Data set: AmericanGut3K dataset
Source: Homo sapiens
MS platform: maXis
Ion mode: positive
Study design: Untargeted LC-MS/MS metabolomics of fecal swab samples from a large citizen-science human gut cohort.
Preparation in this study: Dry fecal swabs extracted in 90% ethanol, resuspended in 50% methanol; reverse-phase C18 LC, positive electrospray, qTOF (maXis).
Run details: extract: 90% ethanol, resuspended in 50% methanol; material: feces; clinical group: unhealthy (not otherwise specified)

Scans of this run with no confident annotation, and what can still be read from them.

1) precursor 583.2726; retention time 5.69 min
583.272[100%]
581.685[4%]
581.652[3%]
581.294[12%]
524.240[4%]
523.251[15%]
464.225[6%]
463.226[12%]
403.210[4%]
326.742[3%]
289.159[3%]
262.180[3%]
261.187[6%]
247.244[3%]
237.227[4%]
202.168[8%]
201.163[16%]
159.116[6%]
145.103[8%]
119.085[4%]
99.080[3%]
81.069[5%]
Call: Best ion formula, uncertain: C27H44NaO12+.

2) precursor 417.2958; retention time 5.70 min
417.295[14%] C21H41N2O6+ (precursor)
411.288[4%]
401.287[5%]
400.285[10%]
399.288[56%]
399.229[4%]
313.254[9%]
312.254[100%] C18H34NO3+
312.207[3%]
294.240[5%]
284.257[11%] C17H34NO2+
266.243[13%]
253.047[4%]
238.225[6%]
237.226[7%]
187.068[3%]
163.072[22%] C5H11N2O4+
145.060[35%] C5H9N2O3+
119.081[6%] C4H11N2O2+
107.048[4%]
106.050[17%] C3H8NO3+
88.040[5%] C3H6NO2+
Call: C21H41N2O6+; most likely C21H40N2O6 as [M+H]+. No structure assigned. This scan alone may not settle the call. Estimated probability 0.85.
Possible structures for C21H40N2O6 [M+H]+ (probability): CCCCCCCCCCCCCC(O)CC(=O)NCC(=O)NC(CO)C(=O)O (in silico), p=0.13; CC(C)CCCCCCCCCCC(O)CC(=O)NCC(=O)NC(CO)C(=O)O (in silico), p=0.03; something else, p=0.84

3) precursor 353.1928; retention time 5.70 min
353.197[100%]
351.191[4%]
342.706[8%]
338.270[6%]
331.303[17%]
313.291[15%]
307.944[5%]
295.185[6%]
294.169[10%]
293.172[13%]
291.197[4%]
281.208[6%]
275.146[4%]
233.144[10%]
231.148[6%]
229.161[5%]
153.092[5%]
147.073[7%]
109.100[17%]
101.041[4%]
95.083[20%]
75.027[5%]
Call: Mass differences fit C2H4O2 to 293.172, C6H6 to 275.146. By mass alone: 153.092 C9H13O2+.

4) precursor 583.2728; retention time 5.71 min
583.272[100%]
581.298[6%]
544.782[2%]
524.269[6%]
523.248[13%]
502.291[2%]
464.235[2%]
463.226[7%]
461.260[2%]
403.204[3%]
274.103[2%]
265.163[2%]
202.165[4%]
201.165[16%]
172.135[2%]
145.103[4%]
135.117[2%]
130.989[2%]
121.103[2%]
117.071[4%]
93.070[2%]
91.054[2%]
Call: Best ion formula, uncertain: C27H44NaO12+. This scan alone may not settle the call.

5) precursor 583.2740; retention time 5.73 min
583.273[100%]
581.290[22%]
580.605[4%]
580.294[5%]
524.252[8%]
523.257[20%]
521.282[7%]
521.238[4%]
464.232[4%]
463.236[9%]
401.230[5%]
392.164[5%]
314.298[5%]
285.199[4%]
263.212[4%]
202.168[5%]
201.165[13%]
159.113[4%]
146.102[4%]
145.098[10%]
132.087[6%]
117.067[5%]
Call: Best ion formula, uncertain: C27H44NaO12+. This scan alone may not settle the call.

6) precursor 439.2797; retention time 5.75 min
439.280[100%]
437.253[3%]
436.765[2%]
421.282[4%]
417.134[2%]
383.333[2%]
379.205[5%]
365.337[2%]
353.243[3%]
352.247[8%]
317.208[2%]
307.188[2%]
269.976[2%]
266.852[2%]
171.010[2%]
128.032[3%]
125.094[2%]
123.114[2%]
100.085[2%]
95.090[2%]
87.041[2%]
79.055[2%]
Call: Ion formula C21H40N2NaO6+; adduct and structure open. This ion alone may not settle the call.

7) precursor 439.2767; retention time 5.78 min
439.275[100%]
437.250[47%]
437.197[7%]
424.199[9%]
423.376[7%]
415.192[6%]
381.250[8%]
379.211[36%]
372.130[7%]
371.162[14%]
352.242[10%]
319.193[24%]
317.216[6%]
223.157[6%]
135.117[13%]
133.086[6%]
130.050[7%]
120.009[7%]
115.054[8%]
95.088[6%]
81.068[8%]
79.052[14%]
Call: Best ion formula, uncertain: C21H40N2NaO6+. This ion alone may not settle the call.

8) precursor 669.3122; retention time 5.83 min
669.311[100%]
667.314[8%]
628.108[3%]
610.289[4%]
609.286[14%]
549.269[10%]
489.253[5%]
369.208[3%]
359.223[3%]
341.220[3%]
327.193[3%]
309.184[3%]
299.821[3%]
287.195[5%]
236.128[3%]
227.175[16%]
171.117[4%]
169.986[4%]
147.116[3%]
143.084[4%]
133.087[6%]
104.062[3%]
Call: Best ion formula, uncertain: C31H50NaO14+. This scan alone may not settle the call.

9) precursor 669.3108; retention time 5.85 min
669.309[100%] C31H50NaO14+ (precursor)
667.323[10%]
666.158[3%]
610.295[8%]
609.433[3%]
609.293[13%] C31H45O12+
587.320[4%]
549.273[7%]
489.247[4%] C25H38NaO8+
429.231[6%] C18H37O11+
369.209[5%] C16H33O9+
344.230[3%] C20H33NaO3+•
341.217[4%] C15H33O8+
287.200[3%] C19H27O2+
245.193[3%]
228.182[5%]
227.179[15%] C17H23+
171.116[4%] C13H15+
146.096[4%]
144.076[5%]
133.087[4%]
89.060[5%] C4H9O2+
Call: Best ion formula, uncertain: C31H50NaO14+. This scan alone may not settle the call. Estimated probability 0.81.

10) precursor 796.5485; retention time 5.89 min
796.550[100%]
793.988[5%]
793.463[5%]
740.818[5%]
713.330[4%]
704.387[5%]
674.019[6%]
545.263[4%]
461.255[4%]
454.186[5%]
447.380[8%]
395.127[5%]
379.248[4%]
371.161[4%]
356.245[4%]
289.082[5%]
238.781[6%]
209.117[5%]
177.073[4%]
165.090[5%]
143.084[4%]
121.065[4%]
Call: Best ion formula, uncertain: C42H80NNaO9P+. This ion alone may not settle the call.

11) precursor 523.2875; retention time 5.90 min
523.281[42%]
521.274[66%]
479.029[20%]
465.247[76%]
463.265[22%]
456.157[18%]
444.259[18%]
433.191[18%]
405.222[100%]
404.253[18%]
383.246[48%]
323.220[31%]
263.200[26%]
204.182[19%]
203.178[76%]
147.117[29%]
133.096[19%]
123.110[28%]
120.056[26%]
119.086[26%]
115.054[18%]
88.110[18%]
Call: Best ion formula, uncertain: C26H44NaO9+.

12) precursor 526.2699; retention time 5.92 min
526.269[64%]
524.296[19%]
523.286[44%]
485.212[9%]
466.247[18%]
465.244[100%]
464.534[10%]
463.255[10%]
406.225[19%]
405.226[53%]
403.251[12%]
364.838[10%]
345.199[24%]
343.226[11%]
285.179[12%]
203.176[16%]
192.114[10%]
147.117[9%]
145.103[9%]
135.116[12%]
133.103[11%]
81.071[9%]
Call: By mass alone: 147.117 C11H15+, 135.116 C10H15+, 81.071 C6H9+.

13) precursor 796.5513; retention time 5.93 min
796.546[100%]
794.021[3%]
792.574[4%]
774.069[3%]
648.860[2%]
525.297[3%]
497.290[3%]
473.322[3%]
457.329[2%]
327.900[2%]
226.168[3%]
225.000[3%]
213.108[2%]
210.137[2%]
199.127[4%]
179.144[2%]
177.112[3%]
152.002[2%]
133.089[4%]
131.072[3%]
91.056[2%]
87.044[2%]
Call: Best ion formula, uncertain: C42H80NNaO9P+. This ion alone may not settle the call.

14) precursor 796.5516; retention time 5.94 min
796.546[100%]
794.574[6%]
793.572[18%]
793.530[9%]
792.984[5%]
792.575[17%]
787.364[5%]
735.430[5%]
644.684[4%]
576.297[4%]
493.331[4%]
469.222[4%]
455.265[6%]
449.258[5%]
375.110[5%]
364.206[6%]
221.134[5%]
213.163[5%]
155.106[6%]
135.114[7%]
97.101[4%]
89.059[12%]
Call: Best ion formula, uncertain: C42H80NNaO9P+. This ion alone may not settle the call.

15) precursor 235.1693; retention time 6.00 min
235.169[100%] C15H23O2+ (precursor)
219.138[1%] C14H19O2+
180.110[3%]
179.107[23%] C11H15O2+ (*c1cc(C=O)cc(C(C)(C)C)c1O)
176.931[1%]
174.102[1%]
135.083[1%]
131.050[1%]
83.086[3%] C6H11+
Call: [M+H]+ of C15H22O2, probably 3,5-Ditert-butyl-4-hydroxybenzaldehyde, CC(C)(C)c1cc(C=O)cc(C(C)(C)C)c1O. Estimated probability 0.89.
Possible structures for C15H22O2 [M+H]+ (probability): 3,5-Ditert-butyl-4-hydroxybenzaldehyde, CC(C)(C)c1cc(C=O)cc(C(C)(C)C)c1O, p=0.89; 3,5-Di-tert-butylsalicylaldehyde, CC(C)(C)c1cc(C=O)c(O)c(C(C)(C)C)c1, p=0.05; something else, p=0.06

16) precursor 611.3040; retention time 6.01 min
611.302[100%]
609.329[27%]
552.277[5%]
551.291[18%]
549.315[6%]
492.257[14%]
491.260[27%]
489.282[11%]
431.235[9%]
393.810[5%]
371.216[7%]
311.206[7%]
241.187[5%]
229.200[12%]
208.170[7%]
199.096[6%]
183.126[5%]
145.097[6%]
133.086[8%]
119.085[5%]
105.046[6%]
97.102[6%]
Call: Best ion formula, uncertain: C29H48NaO12+. This scan alone may not settle the call.

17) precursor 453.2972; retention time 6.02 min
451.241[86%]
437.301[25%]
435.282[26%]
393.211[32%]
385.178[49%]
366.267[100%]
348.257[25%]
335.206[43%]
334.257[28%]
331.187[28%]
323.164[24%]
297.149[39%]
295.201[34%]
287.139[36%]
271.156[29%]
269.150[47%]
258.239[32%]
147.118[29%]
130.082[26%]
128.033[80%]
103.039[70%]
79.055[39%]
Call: By mass alone: 147.118 C11H15+, 128.033 C5H6NO3+, 103.039 C4H7O3+, 79.055 C6H7+.

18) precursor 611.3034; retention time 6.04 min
611.307[100%] C29H48NaO12+ (precursor)
609.397[3%]
609.320[13%]
608.329[5%]
552.291[7%]
551.285[18%]
549.306[5%] C28H46NaO9+
492.267[2%] C25H41NaO8+•
491.261[8%]
432.243[3%]
431.250[3%] C18H39O11+
385.178[3%]
372.216[2%] C19H32O7+•
371.221[5%]
311.195[4%]
229.196[7%]
166.088[2%]
145.100[3%] C11H13+
133.100[4%] C10H13+
119.085[2%] C9H11+
95.090[2%]
87.044[5%] C4H7O2+
Call: Best ion formula, uncertain: C29H48NaO12+. Estimated probability 0.60.

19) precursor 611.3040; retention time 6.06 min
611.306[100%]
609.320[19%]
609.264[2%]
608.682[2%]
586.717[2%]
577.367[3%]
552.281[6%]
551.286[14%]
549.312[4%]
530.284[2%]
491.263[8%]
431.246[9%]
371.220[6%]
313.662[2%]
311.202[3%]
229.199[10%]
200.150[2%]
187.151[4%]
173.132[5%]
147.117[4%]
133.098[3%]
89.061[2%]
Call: Best ion formula, uncertain: C29H48NaO12+.

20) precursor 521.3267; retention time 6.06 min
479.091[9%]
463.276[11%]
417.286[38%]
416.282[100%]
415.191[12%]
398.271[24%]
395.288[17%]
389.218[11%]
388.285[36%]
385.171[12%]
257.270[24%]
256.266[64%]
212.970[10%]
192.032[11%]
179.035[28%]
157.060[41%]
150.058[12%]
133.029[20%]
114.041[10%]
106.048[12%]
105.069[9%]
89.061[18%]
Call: By mass alone: 157.060 C6H9N2O3+, 105.069 C8H9+.

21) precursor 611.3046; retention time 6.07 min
611.302[100%] C29H48NaO12+ (precursor)
609.413[4%]
609.332[12%]
608.305[3%]
607.355[5%]
551.278[33%] C27H44NaO10+
492.260[6%]
491.262[10%]
489.281[4%]
431.241[8%] C23H36NaO6+
371.216[9%] C21H32NaO4+
312.198[3%]
311.204[4%] C14H31O7+
289.213[3%] C17H30NaO2+
230.197[5%]
229.194[4%]
187.148[7%] C14H19+
177.114[3%]
147.108[4%]
145.100[7%] C11H13+
135.121[3%]
87.044[7%] C4H7O2+
Call: Best ion formula, uncertain: C29H48NaO12+. Estimated probability 0.57.

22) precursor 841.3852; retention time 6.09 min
841.386[100%] C41H54N8NaO10+ (precursor)
839.412[11%]
838.436[6%]
831.335[5%]
793.364[6%] C40H50N8NaO8+
784.409[9%]
782.352[9%] C41H48N7O9+
781.366[21%]
779.384[6%] C40H52N8NaO7+
777.455[5%]
722.347[8%]
721.338[11%]
661.316[6%]
421.228[5%]
385.180[9%]
339.228[6%]
289.127[6%]
279.215[10%]
242.200[6%]
181.111[6%]
177.111[8%]
120.092[5%]
Call: Best ion formula, uncertain: C41H54N8NaO10+. This scan alone may not settle the call. Estimated probability 0.77.
